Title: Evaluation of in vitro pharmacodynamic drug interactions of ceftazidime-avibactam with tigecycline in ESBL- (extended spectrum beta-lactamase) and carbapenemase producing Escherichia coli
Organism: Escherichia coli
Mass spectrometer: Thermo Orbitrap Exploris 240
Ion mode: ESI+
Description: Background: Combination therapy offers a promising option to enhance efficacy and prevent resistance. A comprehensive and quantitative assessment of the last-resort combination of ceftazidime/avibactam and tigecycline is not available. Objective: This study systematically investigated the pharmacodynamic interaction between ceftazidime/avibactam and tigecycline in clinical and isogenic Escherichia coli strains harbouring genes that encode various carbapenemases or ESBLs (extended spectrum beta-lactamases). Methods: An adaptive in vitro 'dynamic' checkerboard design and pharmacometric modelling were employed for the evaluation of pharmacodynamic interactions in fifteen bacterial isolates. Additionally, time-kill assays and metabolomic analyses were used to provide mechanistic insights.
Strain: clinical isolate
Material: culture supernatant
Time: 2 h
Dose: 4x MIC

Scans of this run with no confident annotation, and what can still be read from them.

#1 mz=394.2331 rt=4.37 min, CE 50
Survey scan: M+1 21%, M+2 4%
281.1496 | 2.7
213.1600 | 2.6
185.1647 | 31.1 "C10H21N2O+"
182.0809 | 4.9 "C9H12NO3+"
165.0546 | 4.2 "C9H9O3+"
136.0756 | 8.6 "C8H10NO+"
123.0441 | 2.4
86.0963 | 100.0 "C5H12N+"
72.0806 | 76.5 "C4H10N+"
55.0541 | 4.8 "C4H7+"
Annotation?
Tentatively Leu-Val-Tyr, CC(C)CC(N)C(=O)NC(C(=O)NC(Cc1ccc(O)cc1)C(=O)O)C(C)C or a related isomer (C20H31N3O5, [M+H]+). Class: Polypeptides. Estimated probability 0.53.
Candidates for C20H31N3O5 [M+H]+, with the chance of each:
Leu-Val-Tyr, CC(C)CC(N)C(=O)NC(C(=O)NC(Cc1ccc(O)cc1)C(=O)O)C(C)C 41%
Ile-Val-Tyr, CCC(C)C(N)C(=O)NC(C(=O)NC(Cc1ccc(O)cc1)C(=O)O)C(C)C 12%
something else 47%

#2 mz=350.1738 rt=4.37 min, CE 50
215.9473 | 4.9
173.1283 | 100.0 "C8H17N2O2+"
150.0579 | 6.1 "C5H12NO2S+"
135.8978 | 4.8
129.1018 | 9.3 "C6H13N2O+"
128.1069 | 19.3 "C7H14NO+"
110.0963 | 6.1 "C7H12N+"
101.0709 | 21.5 "C4H9N2O+"
92.0249 | 4.7 "C4H2N3+"
84.0441 | 6.1 "C4H6NO+"
74.0598 | 42.7 "C3H8NO+"
72.0806 | 61.2 "C4H10N+"
70.0647 | 5.6 "C4H8N+"
69.9823 | 5.3
58.0648 | 6.1 "C3H8N+"
56.0494 | 17.7 "C3H6N+"
54.9562 | 5.3
What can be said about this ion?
Tentatively Thr-Val-Met, CSCCC(NC(=O)C(NC(=O)C(N)C(C)O)C(C)C)C(=O)O or a related isomer (C14H27N3O5S, [M+H]+). Class: Carboxylic acids and derivatives. Estimated probability 0.67.
Candidates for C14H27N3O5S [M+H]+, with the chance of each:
Thr-Val-Met, CSCCC(NC(=O)C(NC(=O)C(N)C(C)O)C(C)C)C(=O)O 67%
Val-Thr-Met, CSCCC(NC(=O)C(NC(=O)C(N)C(C)C)C(C)O)C(=O)O 5%
something else 28%

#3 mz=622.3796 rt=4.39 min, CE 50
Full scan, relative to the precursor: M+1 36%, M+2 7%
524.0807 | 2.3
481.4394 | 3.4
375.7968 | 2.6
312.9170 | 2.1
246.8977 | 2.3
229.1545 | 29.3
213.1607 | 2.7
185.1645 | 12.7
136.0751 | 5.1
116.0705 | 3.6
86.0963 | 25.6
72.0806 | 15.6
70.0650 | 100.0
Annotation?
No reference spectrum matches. No formula scored well. By mass alone: 136.0751 C8H10NO+, 86.0963 C5H12N+, 72.0806 C4H10N+, 70.0650 C4H8N+. Possible markers: 86.0963 (leucine or isoleucine immonium), 70.0650 (proline immonium).

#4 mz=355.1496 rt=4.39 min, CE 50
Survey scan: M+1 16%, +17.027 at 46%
311.1600 | 12.2 "C15H23N2O5+ (CO2 lost)"
265.1539 | 6.4 "C14H21N2O3+ (C2H2O4 lost)"
251.2498 | 4.6
242.1192 | 6.8
210.0760 | 82.5 "C10H12NO4+"
181.1337 | 14.2 "C10H17N2O+"
168.1022 | 4.4 "C9H14NO2+"
166.0862 | 82.5 "C9H12NO2+"
164.0707 | 7.4 "C9H10NO2+"
148.0760 | 9.6 "C9H10NO+"
138.0914 | 7.5 "C8H12NO+"
122.0964 | 9.4 "C8H12N+"
120.0809 | 15.0 "C8H10N+"
113.0234 | 15.7 "C5H5O3+"
97.0283 | 68.1 "C5H5O2+"
85.0282 | 5.6 "C4H5O2+"
84.0810 | 5.2 "C5H10N+"
70.0650 | 100.0 "C4H8N+"
69.0337 | 9.1 "C4H5O+"
68.0496 | 9.7 "C4H6N+"
55.0542 | 5.6 "C4H7+"
Which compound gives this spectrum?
Likely formula C16H22N2O7 ([M+H]+, ion C16H23N2O7+). Class: Carboxylic acids and derivatives. Estimated probability 0.89.

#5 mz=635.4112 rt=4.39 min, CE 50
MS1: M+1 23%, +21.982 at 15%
608.8555 | 10.3
242.1856 | 91.1 "C12H24N3O2+"
227.8064 | 8.0
225.1598 | 71.3 "C12H21N2O2+"
213.1597 | 17.9 "C11H21N2O2+"
197.1646 | 23.3 "C11H21N2O+"
185.1652 | 26.8 "C10H21N2O+"
152.1437 | 13.8 "C10H18N+"
141.1023 | 25.4 "C7H13N2O+"
112.0759 | 9.2 "C6H10NO+"
96.0812 | 10.9 "C6H10N+"
86.0962 | 100.0 "C5H12N+"
85.0396 | 25.0 "C3H5N2O+"
85.0331 | 7.7
84.0807 | 34.2 "C5H10N+"
72.0808 | 39.8 "C4H10N+"
Identity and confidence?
Ion formula probably C32H55N6O7+. Estimated probability 0.56.

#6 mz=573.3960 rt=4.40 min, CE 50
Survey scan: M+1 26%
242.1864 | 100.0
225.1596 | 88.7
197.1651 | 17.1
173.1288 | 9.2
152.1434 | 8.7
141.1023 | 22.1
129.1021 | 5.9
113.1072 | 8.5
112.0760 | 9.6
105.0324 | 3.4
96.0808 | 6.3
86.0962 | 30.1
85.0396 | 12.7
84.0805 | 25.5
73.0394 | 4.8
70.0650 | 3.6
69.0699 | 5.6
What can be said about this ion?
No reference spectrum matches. Tentative formulas, best first: C27H53N6O7+ (score 0.53, explains 96%). If right, neutral C27H52N6O7, [M+H]+. Under C27H53N6O7+: peaks explained: 242.1864 C12H24N3O2+, 225.1596 C12H21N2O2+, 197.1651 C11H21N2O+, 173.1288 C8H17N2O2+, 152.1434 C10H18N+, 141.1023 C7H13N2O+, 129.1021 C6H13N2O+, 113.1072 C6H13N2+, 112.0760 C6H10NO+, 96.0808 C6H10N+, 86.0962 C5H12N+, 85.0396 C3H5N2O+, 84.0805 C5H10N+, 73.0394 C2H5N2O+, 69.0699 C5H9+.

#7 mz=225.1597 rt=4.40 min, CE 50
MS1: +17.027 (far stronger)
225.1596 | 100.0 "precursor"
197.1647 | 43.8 "C11H21N2O+ (CO lost)"
180.1385 | 4.6 "C11H18NO+ (CH3NO lost)"
170.1048 | 6.8
169.0966 | 4.7 "C8H13N2O2+ (C4H8 lost)"
152.1432 | 30.5 "C10H18N+ (C2H3NO2 lost)"
141.1021 | 71.8 "C7H13N2O+ (C5H8O lost)"
124.0753 | 3.9 "C7H10NO+"
114.0425 | 2.4
113.1073 | 43.2 "C6H13N2+"
113.0344 | 23.8 "C4H5N2O2+"
112.0756 | 48.0 "C6H10NO+"
111.0554 | 2.9
98.0960 | 2.2
98.0600 | 6.2 "C5H8NO+"
96.0807 | 22.4 "C6H10N+"
95.0489 | 7.1 "C6H7O+"
86.0963 | 96.2 "C5H12N+"
85.0645 | 5.1 "C5H9O+"
85.0396 | 74.0 "C3H5N2O+"
84.0807 | 84.2 "C5H10N+"
84.0443 | 9.9 "C4H6NO+"
73.0395 | 12.2 "C2H5N2O+"
70.0650 | 6.7 "C4H8N+"
69.0698 | 41.9 "C5H9+"
67.0541 | 17.3 "C5H7+"
57.0698 | 3.4
56.0493 | 3.6
Which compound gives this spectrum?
Likely formula C12H20N2O2 ([M+H]+, ion C12H21N2O2+). Estimated probability 0.80.

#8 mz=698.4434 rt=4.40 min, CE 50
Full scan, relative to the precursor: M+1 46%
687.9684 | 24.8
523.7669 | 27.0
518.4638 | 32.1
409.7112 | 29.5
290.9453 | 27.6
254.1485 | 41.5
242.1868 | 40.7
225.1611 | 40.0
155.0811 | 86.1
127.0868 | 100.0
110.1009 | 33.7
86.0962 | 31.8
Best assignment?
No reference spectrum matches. No formula scored well. By mass alone: 155.0811 C7H11N2O2+, 127.0868 C6H11N2O+, 86.0962 C5H12N+. Possible markers: 86.0962 (leucine or isoleucine immonium).

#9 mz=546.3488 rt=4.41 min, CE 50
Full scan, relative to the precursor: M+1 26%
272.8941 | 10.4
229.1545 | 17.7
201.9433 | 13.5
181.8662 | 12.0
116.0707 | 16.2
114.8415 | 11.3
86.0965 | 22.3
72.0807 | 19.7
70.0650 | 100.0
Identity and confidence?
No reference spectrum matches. No formula scored well. By mass alone: 116.0707 C5H10NO2+, 86.0965 C5H12N+, 72.0807 C4H10N+, 70.0650 C4H8N+. Possible markers: 86.0965 (leucine or isoleucine immonium), 70.0650 (proline immonium).

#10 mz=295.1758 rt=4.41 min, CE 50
136.0755 | 100.0 "C8H10NO+"
121.0647 | 2.1
119.0490 | 20.3 "C8H7O+"
95.0603 | 4.8 "C5H7N2+"
91.0541 | 30.6 "C7H7+"
86.0963 | 7.6 "C5H12N+"
What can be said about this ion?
Ion formula probably C14H23N4O3+. Estimated probability 0.64. The spectrum may be mixed.

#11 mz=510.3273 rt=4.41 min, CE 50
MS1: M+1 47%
470.8148 | 2.6
262.9764 | 3.2
213.1232 | 56.9 "C10H17N2O3+"
199.1439 | 10.9 "C10H19N2O2+"
197.1286 | 2.9
185.1243 | 2.1
171.1496 | 12.4 "C9H19N2O+"
116.0703 | 18.8 "C5H10NO2+"
104.9320 | 2.2
72.0807 | 48.0 "C4H10N+"
70.0650 | 100.0 "C4H8N+"
55.0543 | 3.0
Annotation?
Tentatively CC(C)C(N)C(=O)NC(C(=O)NC(C(=O)N1CCCC1C(=O)N1CCCC1C(=O)O)C(C)C)C(C)C or a related isomer (C25H43N5O6, [M+H]+). Class: Polypeptides. Estimated probability 0.53.
Candidates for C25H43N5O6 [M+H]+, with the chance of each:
CC(C)C(N)C(=O)NC(C(=O)NC(C(=O)N1CCCC1C(=O)N1CCCC1C(=O)O)C(C)C)C(C)C 47%
something else 53%

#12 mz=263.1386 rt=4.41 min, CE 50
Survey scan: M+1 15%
120.0807 | 10.0 "C8H10N+"
116.0706 | 5.6 "C5H10NO2+"
86.0964 | 3.6
70.0650 | 100.0 "C4H8N+"
What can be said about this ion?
Tentatively Prolylyphenylalanine, O=C(O)C(Cc1ccccc1)NC(=O)C1CCCN1 or a related isomer (C14H18N2O3, [M+H]+). Class: Carboxylic acids and derivatives. Estimated probability 0.58.
Candidates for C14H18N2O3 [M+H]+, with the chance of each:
Prolylyphenylalanine, O=C(O)C(Cc1ccccc1)NC(=O)C1CCCN1 58%
something else 42%

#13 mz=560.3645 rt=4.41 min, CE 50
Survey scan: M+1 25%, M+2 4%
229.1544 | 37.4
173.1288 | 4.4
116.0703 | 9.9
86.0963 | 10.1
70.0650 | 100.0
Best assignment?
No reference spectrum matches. No formula scored well. By mass alone: 116.0703 C5H10NO2+, 86.0963 C5H12N+, 70.0650 C4H8N+. Possible markers: 70.0650 (proline immonium).

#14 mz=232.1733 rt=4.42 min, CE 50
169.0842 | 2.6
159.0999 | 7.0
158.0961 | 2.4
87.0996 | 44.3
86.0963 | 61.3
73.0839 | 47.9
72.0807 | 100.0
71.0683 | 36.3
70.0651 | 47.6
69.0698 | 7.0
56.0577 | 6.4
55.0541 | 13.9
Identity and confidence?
Tentatively ValylIsoleucine, CCC(C)C(NC(=O)C(N)C(C)C)C(=O)O or a related isomer (C11H22N2O3, [M+H]+). Class: Carboxylic acids and derivatives. The selected precursor is its M+1 isotope peak. Estimated probability 0.51.

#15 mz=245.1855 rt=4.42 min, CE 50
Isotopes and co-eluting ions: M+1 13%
132.1015 | 2.2
120.0806 | 2.5
86.0963 | 100.0 "C5H12N+"
70.0650 | 11.5 "C4H8N+"
69.0698 | 8.9 "C5H9+"
Best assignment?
Tentatively H-Leu-Ile-OH, CCC(C)C(NC(=O)C(N)CC(C)C)C(=O)O or a related isomer (C12H24N2O3, [M+H]+). Class: Carboxylic acids and derivatives. Estimated probability 0.58.

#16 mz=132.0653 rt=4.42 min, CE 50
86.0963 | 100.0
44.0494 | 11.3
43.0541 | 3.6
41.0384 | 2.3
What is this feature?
Ion formula probably C5H10NO3+. Much of the strong signal is not assigned to this ion. The spectrum may be mixed.

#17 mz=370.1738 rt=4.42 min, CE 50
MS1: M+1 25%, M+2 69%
363.2739 | 72.4
112.1122 | 66.3 "C7H14N+"
98.0972 | 100.0 "C6H12N+"
70.0648 | 89.3 "C4H8N+"
Identity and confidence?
Ion formula probably C15H29KN3O5+. Another ion of the same compound would help confirm this. Estimated probability 0.70.

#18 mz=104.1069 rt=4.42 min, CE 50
104.1069 | 100.0 "precursor"
87.0439 | 2.3
61.0106 | 13.8
60.0807 | 26.3 "C3H10N+ protonated trimethylamine"
59.0730 | 1.0
58.0650 | 5.0 "C3H8N+ dimethyliminium"
56.0494 | 16.8 "C3H6N+ (C2H8O lost)"
45.0334 | 9.5 "C2H5O+ (C3H9N lost)"
What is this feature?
Likely Choline, C[N+](C)(C)CCO (C5H14NO, [M]+). Class: Organonitrogen compounds. Estimated probability 0.89. The spectrum may be mixed.
Candidates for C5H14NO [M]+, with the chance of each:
Choline, C[N+](C)(C)CCO 89%
something else 11%

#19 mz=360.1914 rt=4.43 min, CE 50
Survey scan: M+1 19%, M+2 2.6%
263.1389 | 12.5 "C14H19N2O3+ (C5H7NO lost)"
217.1333 | 10.5 "C13H17N2O+"
120.0806 | 9.3 "C8H10N+"
116.0706 | 6.9 "C5H10NO2+"
98.0600 | 2.5
86.0963 | 3.7
70.0650 | 100.0 "C4H8N+"
Annotation?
[M+H]+ of C19H25N3O4; probably Pro-Pro-Phe, O=C(O)C(Cc1ccccc1)NC(=O)C1CCCN1C(=O)C1CCCN1 or a near isomer. Class: Polypeptides. Estimated probability 0.73.
Candidates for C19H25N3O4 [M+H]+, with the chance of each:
Pro-Pro-Phe, O=C(O)C(Cc1ccccc1)NC(=O)C1CCCN1C(=O)C1CCCN1 73%
something else 27%
